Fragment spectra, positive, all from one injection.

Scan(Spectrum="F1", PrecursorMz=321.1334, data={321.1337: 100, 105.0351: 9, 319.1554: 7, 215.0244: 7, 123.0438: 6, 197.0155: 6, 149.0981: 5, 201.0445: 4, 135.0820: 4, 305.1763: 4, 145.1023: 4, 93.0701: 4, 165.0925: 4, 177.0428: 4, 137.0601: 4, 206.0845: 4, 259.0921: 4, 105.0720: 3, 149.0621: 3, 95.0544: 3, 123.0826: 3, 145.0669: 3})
Ion formula probably C17H21O6+. (p = 0.62). RT 4.1 min.
Annotated peaks: 93.0701 C7H9+ | 105.0351 C7H5O+ | 105.0720 C8H9+ | 123.0438 C7H7O2+ | 123.0826 C8H11O+ | 135.0820 C9H11O+ | 137.0601 C8H9O2+ | 145.0669 C10H9O+ | 145.1023 C11H13+ | 149.0981 C10H13O+ | 165.0925 C10H13O2+ | 321.1337 C17H21O6+ precursor

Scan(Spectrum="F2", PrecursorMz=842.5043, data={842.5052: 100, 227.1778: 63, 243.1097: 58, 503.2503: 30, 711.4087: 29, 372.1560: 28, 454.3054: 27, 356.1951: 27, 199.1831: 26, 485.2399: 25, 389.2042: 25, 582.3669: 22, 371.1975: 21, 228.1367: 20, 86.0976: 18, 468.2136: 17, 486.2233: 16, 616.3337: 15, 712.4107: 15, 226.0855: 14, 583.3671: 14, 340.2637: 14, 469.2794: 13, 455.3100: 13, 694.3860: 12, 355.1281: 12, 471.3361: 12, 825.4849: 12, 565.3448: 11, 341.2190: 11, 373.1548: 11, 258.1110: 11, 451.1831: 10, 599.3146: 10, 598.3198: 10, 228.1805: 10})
Mass differences fit NH3 to 825.4849. By mass alone: 86.0976 C5H12N+. RT 3.8 min.

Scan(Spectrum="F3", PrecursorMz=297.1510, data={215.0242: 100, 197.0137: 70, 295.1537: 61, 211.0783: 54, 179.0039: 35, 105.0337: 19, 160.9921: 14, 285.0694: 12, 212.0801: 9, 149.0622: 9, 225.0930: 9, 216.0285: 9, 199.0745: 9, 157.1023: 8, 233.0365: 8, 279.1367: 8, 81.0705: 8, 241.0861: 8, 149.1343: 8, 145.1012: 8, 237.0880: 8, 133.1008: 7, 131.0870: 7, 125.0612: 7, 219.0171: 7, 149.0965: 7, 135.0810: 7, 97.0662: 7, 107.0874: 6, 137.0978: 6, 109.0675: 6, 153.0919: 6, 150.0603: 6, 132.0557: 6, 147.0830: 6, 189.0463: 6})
Ion formula C19H21O3+; adduct and structure open. This scan alone may not settle the call. Some main peaks are unassigned, so the spectrum may be mixed. RT 3.9 min.

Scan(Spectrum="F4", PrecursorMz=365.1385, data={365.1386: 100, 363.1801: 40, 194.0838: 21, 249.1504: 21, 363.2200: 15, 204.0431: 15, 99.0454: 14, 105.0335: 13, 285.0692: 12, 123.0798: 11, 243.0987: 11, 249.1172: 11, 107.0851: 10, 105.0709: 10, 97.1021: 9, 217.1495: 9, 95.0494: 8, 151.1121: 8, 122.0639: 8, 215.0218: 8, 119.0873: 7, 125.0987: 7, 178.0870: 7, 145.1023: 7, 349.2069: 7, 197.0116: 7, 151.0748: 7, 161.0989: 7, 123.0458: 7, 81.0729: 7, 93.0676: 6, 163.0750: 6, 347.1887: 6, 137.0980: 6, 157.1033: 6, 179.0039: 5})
Ion formula probably C20H22NaO5+. This scan alone may not settle the call. RT 4.2 min.

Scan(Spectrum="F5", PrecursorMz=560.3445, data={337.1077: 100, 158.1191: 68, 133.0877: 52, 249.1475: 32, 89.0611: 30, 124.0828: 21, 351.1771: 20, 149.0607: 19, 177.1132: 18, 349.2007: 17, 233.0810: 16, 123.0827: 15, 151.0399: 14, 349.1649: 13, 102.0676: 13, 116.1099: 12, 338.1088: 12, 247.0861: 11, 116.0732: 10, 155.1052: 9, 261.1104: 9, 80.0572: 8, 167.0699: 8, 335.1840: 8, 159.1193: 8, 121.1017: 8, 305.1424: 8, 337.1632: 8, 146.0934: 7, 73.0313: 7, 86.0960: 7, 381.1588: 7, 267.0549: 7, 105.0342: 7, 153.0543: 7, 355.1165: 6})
By mass alone: 123.0827 C8H11O+, 89.0611 C4H9O2+, 86.0960 C5H12N+. RT 4.0 min.

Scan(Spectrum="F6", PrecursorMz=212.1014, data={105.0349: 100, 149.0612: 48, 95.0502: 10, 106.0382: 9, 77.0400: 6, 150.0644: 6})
[M+H]+ of C11H14O4; best candidate, uncertain: 2-(2-Hydroxyethoxy)ethyl benzoate, O=C(OCCOCCO)c1ccccc1. Class: Benzene and substituted derivatives. The selected precursor is its M+1 isotope peak. (p = 0.63). RT 3.7 min.

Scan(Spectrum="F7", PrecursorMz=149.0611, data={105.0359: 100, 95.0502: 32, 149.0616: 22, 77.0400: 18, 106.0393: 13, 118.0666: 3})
Ion formula C9H9O2+; adduct and structure open. This scan alone may not settle the call. Some main peaks are unassigned, so the spectrum may be mixed. RT 4.1 min.

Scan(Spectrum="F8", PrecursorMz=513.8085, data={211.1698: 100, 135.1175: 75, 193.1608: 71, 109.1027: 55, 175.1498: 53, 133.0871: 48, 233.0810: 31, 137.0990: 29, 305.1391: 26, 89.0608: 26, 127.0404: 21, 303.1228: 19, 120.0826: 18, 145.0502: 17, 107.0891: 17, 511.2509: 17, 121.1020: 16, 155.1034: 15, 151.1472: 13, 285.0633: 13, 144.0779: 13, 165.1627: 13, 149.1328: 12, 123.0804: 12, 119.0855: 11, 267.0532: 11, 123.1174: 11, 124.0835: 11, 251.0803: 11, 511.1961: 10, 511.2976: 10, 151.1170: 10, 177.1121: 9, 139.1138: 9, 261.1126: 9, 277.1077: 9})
By mass alone: 139.1138 C9H15O+, 109.1027 C8H13+, 89.0608 C4H9O2+. RT 3.9 min.

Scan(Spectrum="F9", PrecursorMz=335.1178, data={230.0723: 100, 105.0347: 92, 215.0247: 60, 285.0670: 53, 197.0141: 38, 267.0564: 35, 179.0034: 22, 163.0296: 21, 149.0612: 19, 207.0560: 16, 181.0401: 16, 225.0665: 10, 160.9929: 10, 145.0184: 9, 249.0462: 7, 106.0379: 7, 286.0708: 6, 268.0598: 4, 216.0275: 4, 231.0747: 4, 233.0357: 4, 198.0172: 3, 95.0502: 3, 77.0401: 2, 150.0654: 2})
Mass differences fit C5H8 to 267.0564. Candidate ion formulas, none certain: C15H19N4O3S+ (score 0.41, explains 95%). RT 3.7 min.

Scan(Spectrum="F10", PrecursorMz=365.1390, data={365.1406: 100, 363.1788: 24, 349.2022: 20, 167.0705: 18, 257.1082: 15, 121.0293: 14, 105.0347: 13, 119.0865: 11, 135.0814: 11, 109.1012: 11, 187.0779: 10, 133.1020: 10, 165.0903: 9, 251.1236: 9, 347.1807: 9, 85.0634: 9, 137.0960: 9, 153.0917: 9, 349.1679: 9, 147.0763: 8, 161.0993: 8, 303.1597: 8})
Ion C20H22NaO5+, likely [M+Na]+ of C20H22O5; structure open. Another ion of the same compound would help confirm this. (p = 0.81). RT 3.6 min.
Annotated peaks: 85.0634 C5H9O+ | 105.0347 C7H5O+ | 109.1012 C8H13+ | 119.0865 C9H11+ | 121.0293 C7H5O2+ | 133.1020 C10H13+ | 135.0814 C9H11O+ | 153.0917 C9H13O2+ | 167.0705 C9H11O3+ | 187.0779 C12H11O2+ | 365.1406 C20H22NaO5+ precursor

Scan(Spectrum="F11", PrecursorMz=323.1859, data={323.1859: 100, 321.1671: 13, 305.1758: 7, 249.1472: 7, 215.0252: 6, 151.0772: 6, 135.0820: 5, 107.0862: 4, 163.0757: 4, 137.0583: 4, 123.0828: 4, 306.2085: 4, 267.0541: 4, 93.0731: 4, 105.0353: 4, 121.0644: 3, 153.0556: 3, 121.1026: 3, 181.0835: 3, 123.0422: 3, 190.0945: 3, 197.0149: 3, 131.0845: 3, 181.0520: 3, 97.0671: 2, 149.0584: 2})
Ion C18H27O5+, likely [M+H]+ of C18H26O5; structure open. This scan alone may not settle the call. (p = 0.71). RT 4.1 min.
Annotated peaks: 105.0353 C7H5O+ | 107.0862 C8H11+ | 121.0644 C8H9O+ | 121.1026 C9H13+ | 131.0845 C10H11+ | 135.0820 C9H11O+ | 137.0583 C8H9O2+ | 149.0584 C9H9O2+ | 151.0772 C9H11O2+ | 153.0556 C8H9O3+ | 163.0757 C10H11O2+ | 181.0520 C9H9O4+ | 249.1472 C15H21O3+ (C3H6O2 lost) | 305.1758 C18H25O4+ (H2O lost) | 323.1859 C18H27O5+ precursor

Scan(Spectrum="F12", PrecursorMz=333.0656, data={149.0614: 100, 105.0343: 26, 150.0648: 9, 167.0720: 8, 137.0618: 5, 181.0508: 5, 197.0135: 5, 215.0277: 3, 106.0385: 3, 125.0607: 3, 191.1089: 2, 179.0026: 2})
[M+Na]+ of C12H14N4O4S; best candidate, uncertain: Sulfadimethoxine, COc1cc(NS(=O)(=O)c2ccc(N)cc2)nc(OC)n1. Class: Benzene and substituted derivatives. Another ion of the same compound would help confirm this. (p = 0.68). RT 3.9 min.
Annotated peaks: 105.0343 C7H5O+ | 149.0614 C9H9O2+ | 167.0720 C9H11O3+

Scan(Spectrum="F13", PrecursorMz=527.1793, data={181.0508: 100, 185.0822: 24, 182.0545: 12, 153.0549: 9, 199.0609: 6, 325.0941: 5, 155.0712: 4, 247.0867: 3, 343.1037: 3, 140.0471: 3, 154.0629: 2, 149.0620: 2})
Tentatively COc1cc(C(=O)OCC2OC(Oc3cc(OC)c(OC)c(OC)c3)C(O)C(O)C2O)cc(OC)c1O or a related isomer (C24H30O13, [M+H]+). Class: Tannins. (p = 0.53). RT 3.8 min.
Annotated peaks: 153.0549 C8H9O3+ | 181.0508 C9H9O4+ | 185.0822 C9H13O4+ | 199.0609 C9H11O5+ | 325.0941 C15H17O8+
Structure candidates for C24H30O13 [M+H]+, most likely first: COc1cc(C(=O)OCC2OC(Oc3cc(OC)c(OC)c(OC)c3)C(O)C(O)C2O)cc(OC)c1O (0.12) | COc1cc(OC)c(OC2OC(COC(=O)c3cc(OC)c(O)c(OC)c3)C(O)C(O)C2O)c(OC)c1 (in silico) (0.04) | none of these (0.84)

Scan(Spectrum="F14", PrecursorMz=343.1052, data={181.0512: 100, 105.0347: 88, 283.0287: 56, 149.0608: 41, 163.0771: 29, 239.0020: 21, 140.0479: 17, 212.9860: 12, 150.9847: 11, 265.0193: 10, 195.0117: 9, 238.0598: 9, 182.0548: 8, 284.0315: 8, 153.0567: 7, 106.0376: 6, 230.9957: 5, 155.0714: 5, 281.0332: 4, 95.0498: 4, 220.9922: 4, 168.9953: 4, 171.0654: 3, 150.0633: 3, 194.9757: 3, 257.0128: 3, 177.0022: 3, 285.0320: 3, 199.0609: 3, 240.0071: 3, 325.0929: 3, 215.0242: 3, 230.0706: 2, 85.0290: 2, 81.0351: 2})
Ion C15H19O9+, likely [M+H-H2O]+ of C15H20O10; structure open. This scan alone may not settle the call. (p = 0.74). RT 3.7 min.
Annotated peaks: 95.0498 C6H7O+ | 105.0347 C7H5O+ | 149.0608 C9H9O2+ | 153.0567 C8H9O3+ | 155.0714 C8H11O3+ | 163.0771 C10H11O2+ | 181.0512 C9H9O4+ | 220.9922 C6H5O9+ | 281.0332 C12H9O8+ (C3H10O lost)
Structure candidates for C15H20O10 [M+H-H2O]+, most likely first: COc1cc(C(=O)OCC2OC(O)C(O)C(O)C2O)cc(OC)c1O (0.44) | Benzoic acid + 1O, 2MeO, O-Hex, COc1cc(C(=O)OC2OC(CO)C(O)C(O)C2O)cc(OC)c1O (0.07) | none of these (0.49)

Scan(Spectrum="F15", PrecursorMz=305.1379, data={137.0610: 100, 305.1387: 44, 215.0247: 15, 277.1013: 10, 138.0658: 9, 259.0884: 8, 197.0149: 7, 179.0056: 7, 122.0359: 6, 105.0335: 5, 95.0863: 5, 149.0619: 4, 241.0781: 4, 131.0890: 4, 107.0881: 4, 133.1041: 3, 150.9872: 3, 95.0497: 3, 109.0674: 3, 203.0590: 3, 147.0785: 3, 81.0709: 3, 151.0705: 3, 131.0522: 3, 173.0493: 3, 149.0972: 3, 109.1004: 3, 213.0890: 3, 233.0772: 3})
Ion formula probably C17H21O5+. (p = 0.59). RT 4.0 min.
Annotated peaks: 95.0863 C7H11+ | 105.0335 C7H5O+ | 137.0610 C8H9O2+ | 149.0619 C9H9O2+ | 305.1387 C17H21O5+ precursor

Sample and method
Sample origin: Homo sapiens
Acquired on: maXis
Preparation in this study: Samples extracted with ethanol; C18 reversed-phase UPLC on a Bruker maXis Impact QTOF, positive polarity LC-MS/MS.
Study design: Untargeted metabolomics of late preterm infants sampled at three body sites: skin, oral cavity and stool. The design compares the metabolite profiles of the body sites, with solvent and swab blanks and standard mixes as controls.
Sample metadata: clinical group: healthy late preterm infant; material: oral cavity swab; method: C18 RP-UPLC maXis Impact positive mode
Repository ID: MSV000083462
